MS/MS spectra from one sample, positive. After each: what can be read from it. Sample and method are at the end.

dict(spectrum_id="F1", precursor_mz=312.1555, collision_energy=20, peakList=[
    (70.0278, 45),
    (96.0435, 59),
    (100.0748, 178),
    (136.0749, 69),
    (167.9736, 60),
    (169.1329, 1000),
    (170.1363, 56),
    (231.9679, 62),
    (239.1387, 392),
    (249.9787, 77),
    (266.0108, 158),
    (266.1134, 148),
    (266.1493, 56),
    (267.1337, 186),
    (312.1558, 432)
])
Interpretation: Precursor loses CH3NO to 267.1337, C2H6O to 266.1134.

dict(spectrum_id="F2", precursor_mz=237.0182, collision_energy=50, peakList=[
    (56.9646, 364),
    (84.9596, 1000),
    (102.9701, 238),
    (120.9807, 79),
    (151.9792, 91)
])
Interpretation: Probably not a sample metabolite as such: calcium adduct ion, CaC9H8N3ONa+.

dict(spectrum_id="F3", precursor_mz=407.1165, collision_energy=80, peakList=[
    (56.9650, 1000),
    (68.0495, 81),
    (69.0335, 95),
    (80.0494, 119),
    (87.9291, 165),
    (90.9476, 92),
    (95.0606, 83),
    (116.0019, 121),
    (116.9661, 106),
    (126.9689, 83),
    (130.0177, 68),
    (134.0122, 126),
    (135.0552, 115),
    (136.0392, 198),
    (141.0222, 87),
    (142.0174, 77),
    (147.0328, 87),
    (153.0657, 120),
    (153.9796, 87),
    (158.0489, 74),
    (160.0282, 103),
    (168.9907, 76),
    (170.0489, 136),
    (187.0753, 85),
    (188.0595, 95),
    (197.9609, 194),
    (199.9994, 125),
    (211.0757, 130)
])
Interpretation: Ion formula C14H24NaO12+; adduct and structure open. A better scan would help confirm this. Much of the strong signal is not assigned to this ion.

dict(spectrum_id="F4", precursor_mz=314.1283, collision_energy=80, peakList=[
    (56.9650, 261),
    (61.0108, 1000, "C2H5S+"),
    (68.0496, 140, "C4H6N+"),
    (69.0334, 102, "C4H5O+"),
    (70.0653, 203, "C4H8N+"),
    (72.9372, 79),
    (73.0109, 296, "C3H5S+"),
    (80.0495, 119, "C5H6N+"),
    (84.0807, 72, "C5H10N+"),
    (87.0440, 125, "C4H7O2+"),
    (92.0494, 100, "C6H6N+"),
    (93.0573, 111, "C6H7N+•"),
    (94.0401, 149, "C4H4N3+"),
    (95.0603, 86, "C5H7N2+"),
    (96.0443, 79, "C5H6NO+"),
    (100.0756, 106, "C5H10NO+"),
    (108.0444, 82, "C6H6NO+"),
    (109.0762, 591, "C6H9N2+"),
    (110.0351, 448, "C4H4N3O+"),
    (116.9662, 107),
    (119.0352, 98, "C5H3N4+"),
    (123.0679, 143, "C7H9NO+•"),
    (135.0300, 77, "C5H3N4O+"),
    (136.0626, 299, "C5H6N5+"),
    (138.0913, 117, "C8H12NO+"),
    (151.0615, 361, "C6H7N4O+"),
    (153.0407, 231, "C5H5N4O2+"),
    (181.9901, 70, "C7H4NO3S+")
])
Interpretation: Ion formula probably C12H20N5O3S+.

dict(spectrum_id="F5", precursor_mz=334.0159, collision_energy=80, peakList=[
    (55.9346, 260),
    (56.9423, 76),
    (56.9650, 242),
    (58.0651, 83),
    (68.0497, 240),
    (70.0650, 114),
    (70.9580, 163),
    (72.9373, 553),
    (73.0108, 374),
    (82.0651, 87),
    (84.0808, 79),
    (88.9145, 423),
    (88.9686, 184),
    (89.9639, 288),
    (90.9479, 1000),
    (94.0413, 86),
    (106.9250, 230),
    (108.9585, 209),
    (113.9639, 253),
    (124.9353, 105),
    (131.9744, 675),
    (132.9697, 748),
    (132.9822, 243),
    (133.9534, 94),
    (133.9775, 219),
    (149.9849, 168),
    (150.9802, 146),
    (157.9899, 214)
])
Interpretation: Reads as inorganic or metal-containing ion.

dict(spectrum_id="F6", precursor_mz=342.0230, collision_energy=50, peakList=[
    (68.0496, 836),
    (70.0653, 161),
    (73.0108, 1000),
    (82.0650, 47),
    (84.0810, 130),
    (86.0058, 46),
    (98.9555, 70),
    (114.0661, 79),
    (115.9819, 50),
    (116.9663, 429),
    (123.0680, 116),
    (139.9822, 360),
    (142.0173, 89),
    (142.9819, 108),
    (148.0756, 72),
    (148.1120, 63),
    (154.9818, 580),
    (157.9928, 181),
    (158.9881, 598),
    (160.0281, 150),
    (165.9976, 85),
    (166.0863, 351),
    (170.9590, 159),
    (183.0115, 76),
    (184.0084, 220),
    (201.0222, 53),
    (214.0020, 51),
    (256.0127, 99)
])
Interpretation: Low-mass fragments fit 114.0661 C4H8N3O+, 84.0810 C5H10N+, 70.0653 C4H8N+, 68.0496 C4H6N+. Often a marker: 70.0653 (proline immonium); isomers are possible.

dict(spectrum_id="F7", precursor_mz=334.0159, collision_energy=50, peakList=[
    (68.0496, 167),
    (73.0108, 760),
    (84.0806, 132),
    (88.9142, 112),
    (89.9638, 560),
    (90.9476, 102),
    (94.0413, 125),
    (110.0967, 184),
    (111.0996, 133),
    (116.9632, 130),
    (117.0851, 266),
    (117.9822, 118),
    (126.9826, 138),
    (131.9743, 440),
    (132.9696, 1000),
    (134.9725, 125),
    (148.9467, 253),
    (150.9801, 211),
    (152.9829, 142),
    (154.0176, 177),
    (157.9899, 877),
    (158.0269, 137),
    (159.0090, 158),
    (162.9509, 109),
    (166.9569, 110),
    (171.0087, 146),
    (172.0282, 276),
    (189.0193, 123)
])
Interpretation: Low-mass fragments fit 110.0967 C7H12N+, 84.0806 C5H10N+, 68.0496 C4H6N+.

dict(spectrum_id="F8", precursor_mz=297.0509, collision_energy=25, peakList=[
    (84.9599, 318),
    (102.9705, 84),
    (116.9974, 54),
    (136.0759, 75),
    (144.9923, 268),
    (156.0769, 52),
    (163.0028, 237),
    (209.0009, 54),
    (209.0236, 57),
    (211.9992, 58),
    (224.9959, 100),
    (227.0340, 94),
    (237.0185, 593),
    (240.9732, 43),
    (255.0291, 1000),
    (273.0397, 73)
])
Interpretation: Reads as inorganic or metal-containing ion. A better scan would help confirm this.

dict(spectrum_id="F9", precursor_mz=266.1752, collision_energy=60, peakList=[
    (58.0653, 1000, "C3H8N+")
])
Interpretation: Ion formula probably C15H24NO3+.

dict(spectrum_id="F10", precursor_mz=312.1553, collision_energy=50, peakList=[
    (56.9642, 78),
    (70.0282, 80, "C3H4NO+"),
    (96.0439, 60, "C5H6NO+"),
    (100.0751, 1000, "C5H10NO+"),
    (136.0753, 51, "C8H10NO+"),
    (167.9738, 263),
    (169.1331, 286, "C9H17N2O+"),
    (172.9517, 71)
])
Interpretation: Ion formula C14H22N3O5+; adduct and structure open. A better scan would help confirm this.

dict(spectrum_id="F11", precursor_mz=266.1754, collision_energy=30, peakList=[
    (58.0652, 1000, "C3H8N+"),
    (224.9962, 53)
])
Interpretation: Likely formula C15H23NO3 ([M+H]+, ion C15H24NO3+).
Chance of each structure for C15H23NO3 [M+H]+: 3-[(dimethylamino)methyl]-4-(3-methoxyphenyl)oxan-4-ol, COc1cccc(C2(O)CCOCC2CN(C)C)c1 (11%) | CN(C)CC1CCC(O)CC1(O)c1cccc(O)c1 (in silico) (4%) | none of these (85%)

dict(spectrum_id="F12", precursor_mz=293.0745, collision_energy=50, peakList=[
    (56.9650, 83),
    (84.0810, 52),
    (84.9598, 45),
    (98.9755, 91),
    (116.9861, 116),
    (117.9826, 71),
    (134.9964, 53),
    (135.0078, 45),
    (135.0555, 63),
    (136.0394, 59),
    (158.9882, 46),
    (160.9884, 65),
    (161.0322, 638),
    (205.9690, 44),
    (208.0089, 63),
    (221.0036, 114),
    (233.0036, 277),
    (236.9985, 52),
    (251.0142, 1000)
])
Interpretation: Precursor loses C5H8O4 to 161.0322. Low-mass fragments fit 84.0810 C5H10N+.

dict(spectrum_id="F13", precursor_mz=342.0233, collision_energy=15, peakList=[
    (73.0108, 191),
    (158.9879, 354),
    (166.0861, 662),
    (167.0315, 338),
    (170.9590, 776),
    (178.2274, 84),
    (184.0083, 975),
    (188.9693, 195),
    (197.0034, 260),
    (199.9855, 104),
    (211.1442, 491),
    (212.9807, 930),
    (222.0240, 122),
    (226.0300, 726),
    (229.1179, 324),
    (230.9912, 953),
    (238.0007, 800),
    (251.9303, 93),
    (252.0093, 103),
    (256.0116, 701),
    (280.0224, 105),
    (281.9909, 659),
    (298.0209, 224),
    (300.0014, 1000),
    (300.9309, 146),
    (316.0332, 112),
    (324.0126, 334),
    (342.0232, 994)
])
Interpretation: Precursor loses H2O to 324.0126, C5H7NO3 to 212.9807.

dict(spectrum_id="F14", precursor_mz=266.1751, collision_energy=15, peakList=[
    (58.0654, 1000, "C3H8N+"),
    (224.9961, 60),
    (266.1749, 775, "precursor")
])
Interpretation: Likely formula C15H23NO3 ([M+H]+, ion C15H24NO3+).
Chance of each structure for C15H23NO3 [M+H]+: 3-[(dimethylamino)methyl]-4-(3-methoxyphenyl)oxan-4-ol, COc1cccc(C2(O)CCOCC2CN(C)C)c1 (11%) | CN(C)CC1CCC(O)CC1(O)c1cccc(O)c1 (in silico) (4%) | none of these (85%)

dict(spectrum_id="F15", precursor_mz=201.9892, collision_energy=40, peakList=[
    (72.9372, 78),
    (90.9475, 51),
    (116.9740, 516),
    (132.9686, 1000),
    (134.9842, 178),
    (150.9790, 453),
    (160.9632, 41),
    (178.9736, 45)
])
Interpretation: Reads as inorganic or metal-containing ion.

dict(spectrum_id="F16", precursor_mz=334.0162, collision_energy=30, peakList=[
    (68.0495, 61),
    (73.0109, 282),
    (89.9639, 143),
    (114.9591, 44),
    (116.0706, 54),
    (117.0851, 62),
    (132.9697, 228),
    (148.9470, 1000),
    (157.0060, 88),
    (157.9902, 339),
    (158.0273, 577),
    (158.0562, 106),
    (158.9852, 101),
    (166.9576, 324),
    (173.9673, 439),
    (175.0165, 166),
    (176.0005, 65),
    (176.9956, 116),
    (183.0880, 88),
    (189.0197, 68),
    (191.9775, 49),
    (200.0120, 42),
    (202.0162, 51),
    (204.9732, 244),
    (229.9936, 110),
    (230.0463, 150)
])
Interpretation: Precursor loses C5H7NO3 to 204.9732. Low-mass fragments fit 116.0706 C5H10NO2+, 68.0495 C4H6N+.

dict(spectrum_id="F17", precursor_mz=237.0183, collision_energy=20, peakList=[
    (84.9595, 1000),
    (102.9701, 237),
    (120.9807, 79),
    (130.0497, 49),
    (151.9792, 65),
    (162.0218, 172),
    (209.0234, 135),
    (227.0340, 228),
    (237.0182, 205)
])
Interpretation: Probably not a sample metabolite as such: calcium adduct ion, CaC9H8N3ONa+.

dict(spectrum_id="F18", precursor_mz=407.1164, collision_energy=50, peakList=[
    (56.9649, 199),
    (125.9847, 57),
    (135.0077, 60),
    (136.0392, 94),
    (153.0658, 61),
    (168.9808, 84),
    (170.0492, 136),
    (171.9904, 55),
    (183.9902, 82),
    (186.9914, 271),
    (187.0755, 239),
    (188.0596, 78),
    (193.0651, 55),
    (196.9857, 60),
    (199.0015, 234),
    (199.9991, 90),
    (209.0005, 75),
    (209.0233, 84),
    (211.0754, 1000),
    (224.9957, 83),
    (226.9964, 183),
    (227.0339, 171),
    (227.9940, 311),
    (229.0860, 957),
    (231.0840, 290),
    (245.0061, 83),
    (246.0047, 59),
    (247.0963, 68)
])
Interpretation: Ion formula C14H24NaO12+; adduct and structure open. A better scan would help confirm this. Much of the strong signal is not assigned to this ion.

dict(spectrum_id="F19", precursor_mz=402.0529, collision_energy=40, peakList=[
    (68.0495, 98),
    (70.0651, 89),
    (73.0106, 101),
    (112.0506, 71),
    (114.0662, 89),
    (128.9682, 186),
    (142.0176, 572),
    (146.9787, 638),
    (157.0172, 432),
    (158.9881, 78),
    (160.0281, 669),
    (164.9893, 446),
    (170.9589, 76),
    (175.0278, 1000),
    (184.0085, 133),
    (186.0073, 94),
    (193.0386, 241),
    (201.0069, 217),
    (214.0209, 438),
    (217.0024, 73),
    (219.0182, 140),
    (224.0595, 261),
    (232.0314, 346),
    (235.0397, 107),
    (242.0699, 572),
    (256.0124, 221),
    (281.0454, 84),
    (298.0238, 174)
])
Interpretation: Low-mass fragments fit 114.0662 C4H8N3O+, 112.0506 C4H6N3O+, 70.0651 C4H8N+, 68.0495 C4H6N+.

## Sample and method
Study organism: Homo sapiens
Title: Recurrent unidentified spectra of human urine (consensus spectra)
